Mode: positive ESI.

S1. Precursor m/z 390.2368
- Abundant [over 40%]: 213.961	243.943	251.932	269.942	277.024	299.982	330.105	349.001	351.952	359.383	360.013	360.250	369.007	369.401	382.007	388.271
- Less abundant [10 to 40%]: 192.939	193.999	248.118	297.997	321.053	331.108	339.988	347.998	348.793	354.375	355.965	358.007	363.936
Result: Ion formula probably C21H32N3O4+. A better scan would help confirm this. Some main peaks are unassigned, so the spectrum may be mixed. Retention 322 s.

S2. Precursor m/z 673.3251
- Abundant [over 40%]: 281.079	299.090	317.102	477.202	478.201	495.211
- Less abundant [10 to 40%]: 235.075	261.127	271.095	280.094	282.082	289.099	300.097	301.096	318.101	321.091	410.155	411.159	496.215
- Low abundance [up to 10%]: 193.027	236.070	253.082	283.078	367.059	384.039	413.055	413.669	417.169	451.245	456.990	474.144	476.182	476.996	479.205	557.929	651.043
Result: Unknown. Retention 119 s.

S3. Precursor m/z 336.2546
- Abundant [over 40%]: 224.128 [C12H18NO3+]	336.253 [C20H34NO3+ (precursor)]
- Less abundant [10 to 40%]: 109.102 [C8H13+]	123.045 [C7H7O2+]	135.001	136.076 [C8H10NO+]	146.974	147.992	152.103	165.087	172.113 [C12H14N+]	195.090	224.161	225.133	293.181	297.221
- Low abundance [up to 10%]: 150.084	165.929	178.125	196.095 [C10H14NO3+]	201.952	209.107	223.968	224.209	269.037	277.207	294.175	301.292	311.186	312.189	317.217	320.312	329.195	330.225	331.043	333.124
Result: Ion formula probably C20H34NO3+. (p = 0.83). Retention 689 s.

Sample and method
Source: Streptococcus pneumoniae
MS platform: maXis
This injection: material: biofilm extract
Title: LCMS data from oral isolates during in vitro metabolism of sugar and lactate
